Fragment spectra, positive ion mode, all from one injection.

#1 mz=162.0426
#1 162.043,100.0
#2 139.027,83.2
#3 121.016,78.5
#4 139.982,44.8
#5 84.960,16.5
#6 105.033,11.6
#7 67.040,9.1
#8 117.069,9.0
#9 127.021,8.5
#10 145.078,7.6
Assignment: Ion formula probably C6H9KN3+. Another ion of the same compound would help confirm this. Retention time: 231 s.

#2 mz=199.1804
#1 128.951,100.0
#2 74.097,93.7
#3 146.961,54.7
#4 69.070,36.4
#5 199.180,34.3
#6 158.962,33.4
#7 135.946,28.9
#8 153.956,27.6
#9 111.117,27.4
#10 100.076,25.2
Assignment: Ion formula probably C11H23N2O+. Some main peaks are unassigned, so the spectrum may be mixed. Retention time: 232 s.

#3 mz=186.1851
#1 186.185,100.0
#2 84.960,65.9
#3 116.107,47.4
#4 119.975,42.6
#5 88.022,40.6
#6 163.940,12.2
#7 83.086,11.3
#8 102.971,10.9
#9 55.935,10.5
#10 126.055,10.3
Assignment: C11H24NO+; most likely C11H23NO as [M+H]+. No structure assigned. Some main peaks are unassigned, so the spectrum may be mixed. Retention time: 235 s.

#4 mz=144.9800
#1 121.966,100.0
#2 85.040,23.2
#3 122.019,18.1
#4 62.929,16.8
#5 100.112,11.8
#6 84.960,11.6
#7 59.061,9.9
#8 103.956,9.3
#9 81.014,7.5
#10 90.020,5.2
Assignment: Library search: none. No confident formula. Precursor loses C2H4O2 to 84.960. Retention time: 236 s.

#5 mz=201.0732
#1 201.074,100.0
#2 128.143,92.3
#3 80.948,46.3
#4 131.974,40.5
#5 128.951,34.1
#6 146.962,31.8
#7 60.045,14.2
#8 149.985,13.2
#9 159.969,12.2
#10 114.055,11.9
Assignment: Reads as inorganic or metal-containing ion. This scan alone may not settle the call. Retention time: 239 s.

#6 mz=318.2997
#1 318.300,100.0 [C18H40NO3+ precursor]
#2 270.279,38.6 [C17H36NO+ loss of CH4O2]
#3 80.948,15.1
#4 82.945,7.4
#5 122.081,6.1 [C4H12NO3+]
#6 74.060,5.3 [C3H8NO+]
#7 88.076,4.7 [C4H10NO+]
#8 71.086,4.3 [C5H11+]
#9 118.086,4.2 [C5H12NO2+]
#10 57.070,4.0 [C4H9+]
Assignment: C18H40NO3+; most likely C18H39NO3 as [M+H]+. No structure assigned. Retention time: 240 s.
Candidates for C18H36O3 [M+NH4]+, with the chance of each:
- 10(S)-Hydroxyoctadecanoic acid, CCCCCCCCC(O)CCCCCCCCC(=O)O: 0.16
- 2-hydroxyoctadecanoate, CCCCCCCCCCCCCCCCC(O)C(=O)O: 0.07
- 8-hydroxyoctadecanoic acid, CCCCCCCCCCC(O)CCCCCCC(=O)O: 0.05
- not listed: 0.72

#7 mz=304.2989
#1 304.299,100.0 [C21H38N+ precursor]
#2 91.054,44.3 [C7H7+]
#3 212.237,27.9 [C14H30N+ loss of C7H8]
#4 58.066,12.0 [C3H8N+]
#5 90.977,3.0
#6 235.067,1.5
#7 85.922,1.4
#8 201.790,1.4
#9 140.887,1.4
Assignment: Tentatively Benzododecinium, CCCCCCCCCCCC[N+](C)(C)Cc1ccccc1 or a related isomer (C21H38N, [M]+). Likely class: Benzene and substituted derivatives. Retention time: 242 s.
Candidates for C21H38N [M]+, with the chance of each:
- Benzododecinium, CCCCCCCCCCCC[N+](C)(C)Cc1ccccc1: 0.70
- not listed: 0.30

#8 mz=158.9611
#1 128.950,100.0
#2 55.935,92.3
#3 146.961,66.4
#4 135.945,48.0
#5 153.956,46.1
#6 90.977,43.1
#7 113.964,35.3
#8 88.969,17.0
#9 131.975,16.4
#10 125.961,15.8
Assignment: Reads as inorganic or metal-containing ion. Retention time: 243 s.

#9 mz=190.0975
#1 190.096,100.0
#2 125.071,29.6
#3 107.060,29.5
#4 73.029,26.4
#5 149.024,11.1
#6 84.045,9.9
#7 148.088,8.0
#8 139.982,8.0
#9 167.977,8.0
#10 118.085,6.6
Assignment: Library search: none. No confident formula. Precursor loses C2H2O to 148.088. Low-mass fragments fit 107.060 C6H7N2+, 84.045 C4H6NO+. Retention time: 244 s.

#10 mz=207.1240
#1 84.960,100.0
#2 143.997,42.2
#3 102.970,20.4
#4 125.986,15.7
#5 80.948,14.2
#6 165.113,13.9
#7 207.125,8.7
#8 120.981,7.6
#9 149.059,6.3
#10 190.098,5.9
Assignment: Ion formula probably C10H15N4O+. Another ion of the same compound would help confirm this. Some main peaks are unassigned, so the spectrum may be mixed. Retention time: 245 s.

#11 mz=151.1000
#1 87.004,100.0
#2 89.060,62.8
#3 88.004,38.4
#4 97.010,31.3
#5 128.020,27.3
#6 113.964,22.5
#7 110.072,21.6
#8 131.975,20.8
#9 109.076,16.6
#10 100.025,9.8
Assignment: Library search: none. No confident formula. Low-mass fragments fit 109.076 C6H9N2+. Retention time: 245 s.

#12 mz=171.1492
#1 171.149,100.0 [C9H19N2O+ precursor]
#2 89.071,75.8 [C3H9N2O+ loss of C6H10]
#3 100.112,75.5 [C6H14N+ loss of C3H5NO]
#4 72.045,46.8 [C3H6NO+ loss of C6H13N]
#5 142.147,28.7
#6 148.977,22.4
#7 130.061,20.4
#8 83.086,14.9 [C6H11+ loss of C3H8N2O]
#9 88.953,10.9
#10 130.966,8.3
Assignment: C9H19N2O+; most likely C9H18N2O as [M+H]+. No structure assigned. Retention time: 246 s.
Candidates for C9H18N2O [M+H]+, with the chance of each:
- 3-Cyclohexyl-1,1-dimethylurea, CN(C)C(=O)NC1CCCCC1: 0.32
- 1-Cyclohexyl-3-ethylurea, CCNC(=O)NC1CCCCC1: 0.04
- not listed: 0.64

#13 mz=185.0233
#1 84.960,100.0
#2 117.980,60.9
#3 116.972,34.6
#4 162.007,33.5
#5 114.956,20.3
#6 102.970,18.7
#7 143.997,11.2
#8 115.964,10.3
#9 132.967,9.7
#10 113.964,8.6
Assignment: Reads as inorganic or metal-containing ion. Retention time: 247 s.

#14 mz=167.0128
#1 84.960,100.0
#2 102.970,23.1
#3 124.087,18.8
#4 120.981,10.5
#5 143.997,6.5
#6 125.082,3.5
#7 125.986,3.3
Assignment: Probably not a sample metabolite as such: calcium adduct ion, CaC5H7N2O2+. Retention time: 247 s.

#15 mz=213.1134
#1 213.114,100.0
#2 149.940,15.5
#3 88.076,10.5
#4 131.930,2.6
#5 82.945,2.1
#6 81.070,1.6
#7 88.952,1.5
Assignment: Reads as inorganic or metal-containing ion. Retention time: 248 s.

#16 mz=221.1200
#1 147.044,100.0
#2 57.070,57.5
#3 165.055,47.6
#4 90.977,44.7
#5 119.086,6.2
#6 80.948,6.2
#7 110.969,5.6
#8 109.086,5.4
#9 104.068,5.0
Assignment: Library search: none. No confident formula. Low-mass fragments fit 119.086 C9H11+, 57.070 C4H9+. Retention time: 248 s.

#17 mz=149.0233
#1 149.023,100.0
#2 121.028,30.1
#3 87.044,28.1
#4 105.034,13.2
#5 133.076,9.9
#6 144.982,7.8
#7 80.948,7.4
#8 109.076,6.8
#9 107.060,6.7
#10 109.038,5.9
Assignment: Ion formula C8H5O3+; adduct and structure open. This scan alone may not settle the call. Retention time: 248 s.

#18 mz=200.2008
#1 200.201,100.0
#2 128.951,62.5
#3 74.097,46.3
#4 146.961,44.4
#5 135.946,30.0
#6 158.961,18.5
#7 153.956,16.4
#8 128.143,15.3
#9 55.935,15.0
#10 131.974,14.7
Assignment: C12H26NO+; most likely C12H25NO as [M+H]+. No structure assigned. Some main peaks are unassigned, so the spectrum may be mixed. Retention time: 250 s.

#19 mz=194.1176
#1 194.118,100.0 [C11H16NO2+ precursor]
#2 135.044,52.2 [C8H7O2+ loss of C3H9N]
#3 58.066,16.8 [C3H8N+]
#4 89.060,2.5
#5 107.049,2.3 [C7H7O+ loss of C4H9NO]
#6 136.048,1.9
#7 95.049,1.8
Assignment: C11H16NO2+; most likely C11H16NO2 as [M]+. No structure assigned. Retention time: 251 s.
Candidates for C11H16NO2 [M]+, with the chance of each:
- (4-carboxyphenyl)methyl-trimethylazanium, C[N+](C)(C)Cc1ccc(C(=O)O)cc1: 0.57
- (3-carboxyphenyl)methyl-trimethylazanium, C[N+](C)(C)Cc1cccc(C(=O)O)c1: 0.06
- not listed: 0.37

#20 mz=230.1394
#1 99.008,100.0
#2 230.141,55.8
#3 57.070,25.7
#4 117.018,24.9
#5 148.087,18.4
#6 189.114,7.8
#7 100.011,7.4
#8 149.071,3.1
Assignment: Ion formula probably C12H16N5+. This scan alone may not settle the call. Retention time: 252 s.

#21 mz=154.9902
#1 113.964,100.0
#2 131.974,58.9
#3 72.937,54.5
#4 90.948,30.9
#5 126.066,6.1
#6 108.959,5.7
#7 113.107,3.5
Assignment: Reads as inorganic or metal-containing ion. Retention time: 254 s.

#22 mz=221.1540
#1 57.070,100.0 [C4H9+ from *C(C)(C)C]
#2 165.091,26.5 [C10H13O2+ from *C1=CC(=O)C=C(C(C)(C)C)C1=O]
#3 90.977,20.9
#4 137.060,5.1 [C8H9O2+ loss of C6H12]
#5 221.155,3.9 [C14H21O2+ precursor]
#6 151.076,3.4
#7 181.787,3.4
Assignment: Likely 2,6-Di-tert-butyl-1,4-benzoquinone, CC(C)(C)C1=CC(=O)C=C(C(C)(C)C)C1=O (C14H20O2, [M+H]+). Likely class: Prenol lipids. Retention time: 256 s.
Candidates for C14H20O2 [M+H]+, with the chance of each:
- 2,6-Di-tert-butyl-1,4-benzoquinone, CC(C)(C)C1=CC(=O)C=C(C(C)(C)C)C1=O: 0.81
- CC(C)(C)C1=CC(=O)C(C(C)(C)C)=CC1=O: 0.08
- not listed: 0.11

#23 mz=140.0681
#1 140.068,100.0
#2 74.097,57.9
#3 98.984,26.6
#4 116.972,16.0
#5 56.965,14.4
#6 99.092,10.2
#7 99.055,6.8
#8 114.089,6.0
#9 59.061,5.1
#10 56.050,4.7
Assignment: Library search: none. No confident formula. Low-mass fragments fit 99.055 C4H7N2O+, 56.050 C3H6N+. Retention time: 259 s.

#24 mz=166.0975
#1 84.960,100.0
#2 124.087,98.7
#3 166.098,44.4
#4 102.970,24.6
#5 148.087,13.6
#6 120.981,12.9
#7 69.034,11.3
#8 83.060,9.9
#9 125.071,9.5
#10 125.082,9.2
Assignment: Ion formula probably C8H12N3O+. Retention time: 261 s.

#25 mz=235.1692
#1 235.169,100.0 [C15H23O2+ precursor]
#2 179.107,28.1 [C11H15O2+ from *c1cc(C=O)cc(C(C)(C)C)c1O]
#3 57.070,21.1 [C4H9+ from *C(C)(C)C]
#4 74.753,1.4
#5 68.559,1.4
#6 55.869,1.3
#7 52.866,1.2
Assignment: Likely 3,5-Ditert-butyl-4-hydroxybenzaldehyde, CC(C)(C)c1cc(C=O)cc(C(C)(C)C)c1O (C15H22O2, [M+H]+). Retention time: 262 s.
Candidates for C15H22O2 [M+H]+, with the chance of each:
- 3,5-Ditert-butyl-4-hydroxybenzaldehyde, CC(C)(C)c1cc(C=O)cc(C(C)(C)C)c1O: 0.88
- 3,5-Di-tert-butylsalicylaldehyde, CC(C)(C)c1cc(C=O)c(O)c(C(C)(C)C)c1: 0.06
- not listed: 0.06

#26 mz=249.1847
#1 249.185,100.0 [C16H25O2+ precursor]
#2 193.122,65.5 [C12H17O2+ from *c1cc(C(C)=O)cc(C(C)(C)C)c1O]
#3 57.070,15.3 [C4H9+ from *C(C)(C)C]
#4 162.043,9.9
#5 137.059,7.3 [C8H9O2+]
#6 124.087,5.7
#7 125.090,4.2
#8 80.948,2.5
Assignment: Likely 3',5'-Bis(tert-butyl)-4'-hydroxyacetophenone, CC(=O)c1cc(C(C)(C)C)c(O)c(C(C)(C)C)c1 (C16H24O2, [M+H]+). Retention time: 264 s.
Candidates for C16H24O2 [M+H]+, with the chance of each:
- 3',5'-Bis(tert-butyl)-4'-hydroxyacetophenone, CC(=O)c1cc(C(C)(C)C)c(O)c(C(C)(C)C)c1: 0.70
- methyl 3,5-ditert-butylbenzoate, COC(=O)c1cc(C(C)(C)C)cc(C(C)(C)C)c1: 0.06
- 3,5-ditert-butyl-2-methoxybenzaldehyde, COc1c(C=O)cc(C(C)(C)C)cc1C(C)(C)C: 0.04
- not listed: 0.20

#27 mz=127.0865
#1 127.087,100.0 [C6H11N2O+ precursor]
#2 59.061,73.7 [C2H7N2+ loss of C4H4O]
#3 109.028,58.6
#4 84.960,54.8
#5 85.076,47.8 [C4H9N2+ loss of C2H2O]
#6 85.040,36.6 [C3H5N2O+ loss of C3H6]
#7 69.034,31.9 [C4H5O+ loss of C2H6N2]
#8 68.050,24.5 [C4H6N+ loss of C2H5NO]
#9 81.034,22.7 [C5H5O+ loss of CH6N2]
#10 109.102,21.7
Assignment: C6H11N2O+; most likely C6H10N2O as [M+H]+. No structure assigned. Retention time: 264 s.
Candidates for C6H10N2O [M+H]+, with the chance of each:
- 2,4-dimethyl-4,5-dihydro-1H-pyrimidin-6-one, CC1=NC(C)CC(=O)N1: 0.51
- 2,5-dimethyl-4,5-dihydro-1H-pyrimidin-6-one, CC1=NCC(C)C(=O)N1: 0.12
- 2-methyl-1,4,5,6-tetrahydro-1,3-diazepin-7-one, CC1=NCCCC(=O)N1: 0.05
- not listed: 0.32

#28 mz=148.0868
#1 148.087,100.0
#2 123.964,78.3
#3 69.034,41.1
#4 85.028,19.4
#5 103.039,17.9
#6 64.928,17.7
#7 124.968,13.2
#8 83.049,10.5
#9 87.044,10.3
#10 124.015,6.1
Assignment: Ion formula probably C8H10N3+. This spectrum alone may not be enough to confirm it. Some main peaks are unassigned, so the spectrum may be mixed. Retention time: 266 s.

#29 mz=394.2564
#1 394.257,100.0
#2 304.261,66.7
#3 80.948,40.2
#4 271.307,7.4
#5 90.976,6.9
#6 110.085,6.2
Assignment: Ion formula probably C22H36NO5+. This scan alone may not settle the call. Retention time: 267 s.

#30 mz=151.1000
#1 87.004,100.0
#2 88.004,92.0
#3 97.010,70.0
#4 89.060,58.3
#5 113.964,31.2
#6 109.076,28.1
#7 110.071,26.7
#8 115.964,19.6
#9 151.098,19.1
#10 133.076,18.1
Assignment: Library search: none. No confident formula. Retention time: 268 s.

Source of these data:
Instrument: Q Exactive
Run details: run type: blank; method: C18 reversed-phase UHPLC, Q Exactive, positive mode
Dataset: EMP 500 Metabolomics
